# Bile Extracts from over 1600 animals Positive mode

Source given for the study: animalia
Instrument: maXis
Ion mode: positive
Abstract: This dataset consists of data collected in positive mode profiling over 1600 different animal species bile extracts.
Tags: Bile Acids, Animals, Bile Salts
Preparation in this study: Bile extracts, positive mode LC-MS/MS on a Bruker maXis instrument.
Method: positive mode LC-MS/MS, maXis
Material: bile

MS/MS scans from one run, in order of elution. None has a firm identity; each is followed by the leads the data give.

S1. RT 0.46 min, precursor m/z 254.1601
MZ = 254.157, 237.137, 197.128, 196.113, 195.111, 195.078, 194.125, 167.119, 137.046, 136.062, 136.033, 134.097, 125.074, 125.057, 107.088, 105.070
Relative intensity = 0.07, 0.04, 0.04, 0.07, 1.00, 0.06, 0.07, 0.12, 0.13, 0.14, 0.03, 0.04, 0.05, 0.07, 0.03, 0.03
Tentatively Verpacamide A, NC(N)=NCCCC1NC(=O)C2CCCN2C1=O or a related isomer (C11H19N5O2, [M+H]+). A better scan would help confirm this.
Assigned peaks: 136.062 = C5H6N5+; 137.046 = C5H5N4O+; 195.111 = C10H15N2O2+ (loss of CH5N3); 197.128 = C10H17N2O2+ (loss of CH3N3)
Structure candidates for C11H19N5O2 [M+H]+, most likely first: 0.57 Verpacamide A, NC(N)=NCCCC1NC(=O)C2CCCN2C1=O; 0.43 something else

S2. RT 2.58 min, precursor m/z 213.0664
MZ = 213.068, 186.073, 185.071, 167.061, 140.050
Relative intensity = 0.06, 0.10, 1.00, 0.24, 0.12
Likely formula C12H8N2O2 ([M+H]+, ion C12H9N2O2+). A better scan would help confirm this.
Assigned peaks: 140.050 = C10H6N+ (loss of C2H3NO2); 185.071 = C11H9N2O+ (loss of CO)
Structure candidates for C12H8N2O2 [M+H]+, most likely first: 0.17 9H-pyrido[3,4-b]indole-3-carboxylic acid, O=C(O)c1cc2c(cn1)[nH]c1ccccc12; 0.03 1,6-Phenazinediol, O=c1cccc2[nH]c3c(O)cccc3nc1-2; 0.80 something else

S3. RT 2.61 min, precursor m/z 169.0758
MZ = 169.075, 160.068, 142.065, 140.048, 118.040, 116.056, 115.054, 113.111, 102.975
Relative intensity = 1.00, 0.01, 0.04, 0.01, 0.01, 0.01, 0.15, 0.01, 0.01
[M+H]+ of C11H8N2; best candidate, uncertain: Norharman, c1ccc2c(c1)[nH]c1cnccc12. Likely class: Indoles and derivatives.
Assigned peaks: 115.054 = C9H7+ (loss of C2H2N2); 142.065 = C10H8N+ (loss of HCN); 169.075 = C11H9N2+ precursor
Structure candidates for C11H8N2 [M+H]+, most likely first: 0.57 Norharman, c1ccc2c(c1)[nH]c1cnccc12; 0.05 5-Carboline, c1ccc2c(c1)[nH]c1ccncc12; 0.38 something else

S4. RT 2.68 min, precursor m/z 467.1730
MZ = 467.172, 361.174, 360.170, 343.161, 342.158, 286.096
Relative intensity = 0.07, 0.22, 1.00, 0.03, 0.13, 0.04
Likely formula C21H27FN4O5S ([M+H]+, ion C21H28FN4O5S+). A better scan would help confirm this.
Assigned peaks: 360.170 = C19H23FN3O3+; 467.172 = C21H28FN4O5S+ precursor
Structure candidates for C21H27FN4O5S [M+H]+, most likely first: 0.11 CCN1CCN(c2cc3c(cc2F)c(=O)c(C(=O)NCCS(=O)(=O)O)cn3C2CC2)CC1 (in silico); 0.89 something else

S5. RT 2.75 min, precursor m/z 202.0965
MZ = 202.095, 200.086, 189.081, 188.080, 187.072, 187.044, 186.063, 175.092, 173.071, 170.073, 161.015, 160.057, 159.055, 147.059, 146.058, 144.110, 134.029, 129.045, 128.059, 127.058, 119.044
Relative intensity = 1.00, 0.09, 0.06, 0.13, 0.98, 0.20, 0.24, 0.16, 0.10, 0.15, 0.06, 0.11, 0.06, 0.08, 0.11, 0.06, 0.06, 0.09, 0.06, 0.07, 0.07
Tentative formulas, best first: C11H12N3O+ 0.37.

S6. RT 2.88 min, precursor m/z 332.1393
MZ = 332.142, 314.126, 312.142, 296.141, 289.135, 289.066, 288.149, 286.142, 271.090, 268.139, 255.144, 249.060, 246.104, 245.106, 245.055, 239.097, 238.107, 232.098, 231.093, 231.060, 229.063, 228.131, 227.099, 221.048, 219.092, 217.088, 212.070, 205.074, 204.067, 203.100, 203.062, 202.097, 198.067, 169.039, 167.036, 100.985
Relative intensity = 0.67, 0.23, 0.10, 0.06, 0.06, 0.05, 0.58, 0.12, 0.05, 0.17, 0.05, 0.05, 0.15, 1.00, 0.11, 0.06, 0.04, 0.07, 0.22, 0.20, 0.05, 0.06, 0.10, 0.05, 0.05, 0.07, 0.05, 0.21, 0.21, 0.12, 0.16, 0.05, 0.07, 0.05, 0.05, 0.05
Precursor loses CO2 to 288.149.

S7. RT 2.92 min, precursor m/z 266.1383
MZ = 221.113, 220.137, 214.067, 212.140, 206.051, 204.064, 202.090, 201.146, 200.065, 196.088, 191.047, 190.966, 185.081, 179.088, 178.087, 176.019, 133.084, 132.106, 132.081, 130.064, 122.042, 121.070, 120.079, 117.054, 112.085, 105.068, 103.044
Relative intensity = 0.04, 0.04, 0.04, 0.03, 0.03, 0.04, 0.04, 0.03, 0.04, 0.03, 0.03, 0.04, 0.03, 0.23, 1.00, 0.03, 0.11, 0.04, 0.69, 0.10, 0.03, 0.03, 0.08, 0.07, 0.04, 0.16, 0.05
The ion is C14H20NO4+. A better scan would help confirm this.

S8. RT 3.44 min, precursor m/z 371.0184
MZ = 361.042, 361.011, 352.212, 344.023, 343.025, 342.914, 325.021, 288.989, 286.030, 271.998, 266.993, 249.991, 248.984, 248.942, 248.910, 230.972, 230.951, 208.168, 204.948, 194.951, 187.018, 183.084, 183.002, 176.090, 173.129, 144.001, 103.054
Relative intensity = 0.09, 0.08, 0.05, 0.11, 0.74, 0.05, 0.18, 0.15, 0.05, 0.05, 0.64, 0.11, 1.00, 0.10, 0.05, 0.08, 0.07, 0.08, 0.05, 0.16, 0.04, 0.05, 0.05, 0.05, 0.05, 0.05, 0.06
Precursor loses CO to 343.025. By mass alone: 103.054 C8H7+.

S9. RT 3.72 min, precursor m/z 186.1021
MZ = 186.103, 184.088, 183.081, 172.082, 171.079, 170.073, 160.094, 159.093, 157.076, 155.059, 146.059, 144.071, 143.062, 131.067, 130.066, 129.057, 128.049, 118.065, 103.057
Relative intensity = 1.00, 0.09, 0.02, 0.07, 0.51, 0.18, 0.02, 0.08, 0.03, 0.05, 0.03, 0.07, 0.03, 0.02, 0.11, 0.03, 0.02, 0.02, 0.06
Best ion formula, uncertain: C11H12N3+. Another ion of the same compound would help confirm this.
Assigned peaks: 118.065 = C8H8N+ (loss of C3H4N2); 128.049 = C9H6N+ (loss of C2H6N2); 130.066 = C9H8N+ (loss of C2H4N2); 155.059 = C10H7N2+ (loss of CH5N); 157.076 = C10H9N2+ (loss of CH3N); 171.079 = C10H9N3+•; 186.103 = C11H12N3+ precursor

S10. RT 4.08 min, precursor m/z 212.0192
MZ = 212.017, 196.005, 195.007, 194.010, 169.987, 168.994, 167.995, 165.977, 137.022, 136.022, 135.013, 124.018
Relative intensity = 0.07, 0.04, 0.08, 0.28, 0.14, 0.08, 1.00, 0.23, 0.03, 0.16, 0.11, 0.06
The ion is C9H10NOS2+. A better scan would help confirm this.

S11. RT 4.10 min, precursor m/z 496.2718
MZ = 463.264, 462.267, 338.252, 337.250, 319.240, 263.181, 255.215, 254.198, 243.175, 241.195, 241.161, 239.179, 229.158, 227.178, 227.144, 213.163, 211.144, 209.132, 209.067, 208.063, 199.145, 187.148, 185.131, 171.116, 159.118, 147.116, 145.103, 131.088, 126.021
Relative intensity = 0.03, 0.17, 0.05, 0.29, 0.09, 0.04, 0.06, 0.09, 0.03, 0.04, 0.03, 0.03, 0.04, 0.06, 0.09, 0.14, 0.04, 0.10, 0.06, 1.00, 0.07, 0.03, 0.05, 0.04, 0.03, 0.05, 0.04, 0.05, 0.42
[M+H-H2O]+ of C26H43NO7S; probably CC(CCC(=O)NCCS(=O)(=O)O)C1CCC2C3C(O)CC4CC(O)CCC4(C)C3CC(=O)C12C or a near isomer.
Assigned peaks: 126.021 = C2H8NO3S+; 131.088 = C7H15S+; 147.116 = C11H15+; 185.131 = C14H17+; 208.063 = C7H14NO4S+; 209.132 = C16H17+; 213.163 = C16H21+; 227.178 = C17H23+; 255.215 = C16H31S+; 319.240 = C24H31+; 337.250 = C24H33O+

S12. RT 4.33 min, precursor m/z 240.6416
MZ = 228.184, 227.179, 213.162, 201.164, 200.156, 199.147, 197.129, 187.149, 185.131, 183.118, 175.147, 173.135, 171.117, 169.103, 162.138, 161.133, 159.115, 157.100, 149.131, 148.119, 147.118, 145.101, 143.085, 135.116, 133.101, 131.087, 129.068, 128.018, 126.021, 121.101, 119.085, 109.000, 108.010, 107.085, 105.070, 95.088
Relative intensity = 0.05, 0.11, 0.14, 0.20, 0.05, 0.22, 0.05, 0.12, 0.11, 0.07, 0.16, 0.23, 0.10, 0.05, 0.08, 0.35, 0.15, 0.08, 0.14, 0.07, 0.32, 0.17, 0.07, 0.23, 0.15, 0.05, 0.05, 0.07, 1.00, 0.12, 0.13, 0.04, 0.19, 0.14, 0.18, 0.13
No annotation.

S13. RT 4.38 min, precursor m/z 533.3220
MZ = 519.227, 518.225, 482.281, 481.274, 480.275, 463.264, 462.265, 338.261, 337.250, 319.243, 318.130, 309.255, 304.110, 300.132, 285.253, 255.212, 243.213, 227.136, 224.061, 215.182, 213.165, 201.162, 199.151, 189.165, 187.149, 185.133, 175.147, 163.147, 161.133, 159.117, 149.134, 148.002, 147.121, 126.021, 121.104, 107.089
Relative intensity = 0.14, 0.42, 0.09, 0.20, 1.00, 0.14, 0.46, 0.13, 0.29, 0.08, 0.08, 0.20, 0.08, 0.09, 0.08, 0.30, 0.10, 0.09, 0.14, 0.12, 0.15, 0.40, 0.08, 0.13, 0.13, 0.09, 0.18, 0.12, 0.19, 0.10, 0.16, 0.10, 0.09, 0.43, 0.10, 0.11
[M+NH4]+ of C26H45NO7S; best candidate, uncertain: CC(CC(O)C(=O)NCCS(=O)(=O)O)C1CCC2C3C(O)CC4CC(O)CCC4(C)C3CCC12C. Likely class: Steroids and steroid derivatives.
Assigned peaks: 159.117 = C12H15+; 163.147 = C12H19+; 175.147 = C13H19+; 199.151 = C12H23S+; 201.162 = C15H21+; 213.165 = C13H25S+; 215.182 = C13H27S+; 243.213 = C15H31S+; 255.212 = C16H31S+; 285.253 = C16H33N2O2+; 309.255 = C23H33+; 319.243 = C21H35S+; 462.265 = C26H40NO4S+ (loss of H9NO3); 463.264 = C25H39N2O4S+ (loss of CH10O3); 480.275 = C26H42NO5S+ (loss of 2 H2O + NH3); 481.274 = C25H41N2O5S+ (loss of CH8O2)
Structure candidates for C26H45NO7S [M+NH4]+, most likely first: 0.57 CC(CC(O)C(=O)NCCS(=O)(=O)O)C1CCC2C3C(O)CC4CC(O)CCC4(C)C3CCC12C; 0.03 CC(O)(CCC(=O)NCCS(=O)(=O)O)C1CCC2C3C(O)CC4CC(O)CCC4(C)C3CCC21C (in silico); 0.40 something else

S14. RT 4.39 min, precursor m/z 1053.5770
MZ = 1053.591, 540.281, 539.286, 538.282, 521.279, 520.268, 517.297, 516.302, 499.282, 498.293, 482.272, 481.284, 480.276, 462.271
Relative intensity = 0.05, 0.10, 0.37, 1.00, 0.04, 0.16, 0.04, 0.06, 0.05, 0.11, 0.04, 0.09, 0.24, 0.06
The ion is C52H90N2NaO14S2+. Some main peaks are unassigned, so the spectrum may be mixed.

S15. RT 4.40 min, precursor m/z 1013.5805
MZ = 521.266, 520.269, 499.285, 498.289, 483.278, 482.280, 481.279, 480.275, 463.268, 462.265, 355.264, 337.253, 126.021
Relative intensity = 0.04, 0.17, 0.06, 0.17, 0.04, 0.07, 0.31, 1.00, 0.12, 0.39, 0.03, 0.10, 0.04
Best ion formula, uncertain: C52H89N2O13S2+. Another ion of the same compound would help confirm this.
